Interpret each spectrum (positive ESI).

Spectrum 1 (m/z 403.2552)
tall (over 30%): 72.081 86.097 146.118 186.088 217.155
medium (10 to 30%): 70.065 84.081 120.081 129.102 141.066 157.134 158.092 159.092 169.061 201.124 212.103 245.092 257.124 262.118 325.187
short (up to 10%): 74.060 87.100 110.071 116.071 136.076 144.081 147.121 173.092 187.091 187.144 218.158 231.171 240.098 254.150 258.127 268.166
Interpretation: Ion formula probably C18H35N4O6+. RT 2.3 min.
Assigned peaks: 70.065: C4H8N+ | 72.081: C4H10N+ | 74.060: C3H8NO+ | 84.081: C5H10N+ | 86.097: C5H12N+ | 110.071: C5H8N3+ | 116.071: C5H10NO2+ | 120.081: C8H10N+ | 129.102: C6H13N2O+ | 136.076: C8H10NO+ | 141.066: C6H9N2O2+ | 144.081: C10H10N+ | 146.118: C7H16NO2+ | 157.134: C8H17N2O+ | 158.092: C6H12N3O2+ | 159.092: C10H11N2+ | 169.061: C7H9N2O3+ | 173.092: C7H13N2O3+ | 186.088: C7H12N3O3+ | 187.144: C9H19N2O2+ | 201.124: C9H17N2O3+ | 212.103: C9H14N3O3+ | 217.155: C10H21N2O3+ | 231.171: C11H23N2O3+ | 254.150: C12H20N3O3+ | 257.124: C10H17N4O4+ | 268.166: C13H22N3O3+ | 325.187: C15H25N4O4+ (loss of C3H10O2)

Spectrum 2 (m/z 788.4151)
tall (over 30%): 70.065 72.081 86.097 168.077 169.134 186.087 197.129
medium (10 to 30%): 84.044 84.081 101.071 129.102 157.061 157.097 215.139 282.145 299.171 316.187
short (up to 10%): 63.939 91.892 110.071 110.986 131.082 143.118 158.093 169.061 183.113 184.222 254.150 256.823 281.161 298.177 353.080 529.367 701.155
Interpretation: Ion formula probably C33H58N9O13+. RT 2.4 min.
Assigned peaks: 70.065: C4H8N+ | 72.081: C4H10N+ | 84.044: C4H6NO+ | 84.081: C5H10N+ | 86.097: C5H12N+ | 101.071: C4H9N2O+ | 110.071: C5H8N3+ | 129.102: C6H13N2O+ | 131.082: C5H11N2O2+ | 143.118: C7H15N2O+ | 157.061: C6H9N2O3+ | 157.097: C7H13N2O2+ | 158.093: C6H12N3O2+ | 168.077: C7H10N3O2+ | 169.061: C7H9N2O3+ | 169.134: C9H17N2O+ | 183.113: C9H15N2O2+ | 186.087: C7H12N3O3+ | 197.129: C10H17N2O2+ | 215.139: C10H19N2O3+ | 254.150: C12H20N3O3+ | 281.161: C13H21N4O3+ | 282.145: C13H20N3O4+ | 316.187: C14H26N3O5+

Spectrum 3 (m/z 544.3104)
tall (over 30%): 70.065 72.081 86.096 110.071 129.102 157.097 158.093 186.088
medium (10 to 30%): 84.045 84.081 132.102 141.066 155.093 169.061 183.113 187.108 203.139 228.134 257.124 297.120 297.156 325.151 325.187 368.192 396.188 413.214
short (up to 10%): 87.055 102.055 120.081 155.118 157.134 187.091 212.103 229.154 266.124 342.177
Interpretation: Low-mass fragments fit 169.061 C7H9N2O3+, 158.093 C6H12N3O2+, 157.134 C8H17N2O+, 157.097 C7H13N2O2+, 155.118 C8H15N2O+, 155.093 C6H11N4O+, 141.066 C6H9N2O2+, 132.102 C6H14NO2+, 129.102 C6H13N2O+, 120.081 C8H10N+, 110.071 C5H8N3+, 102.055 C4H8NO2+, 87.055 C3H7N2O+, 86.096 C5H12N+, 84.081 C5H10N+, 84.045 C4H6NO+, 72.081 C4H10N+, 70.065 C4H8N+. Possible markers: 110.071 (histidine immonium), 86.096 (leucine or isoleucine immonium), 70.065 (proline immonium). RT 2.4 min.

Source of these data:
Sample origin: Homo sapiens
Mass spectrometer: Q Exactive
Study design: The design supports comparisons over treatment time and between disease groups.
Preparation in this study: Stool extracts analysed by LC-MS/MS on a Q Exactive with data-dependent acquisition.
Sample metadata: clinical group: Crohn's disease; time: week 2; material: feces
Data set: Untargeted Metabolomics Samples UCSD
Keywords: untargeted metabolomics, LCMS
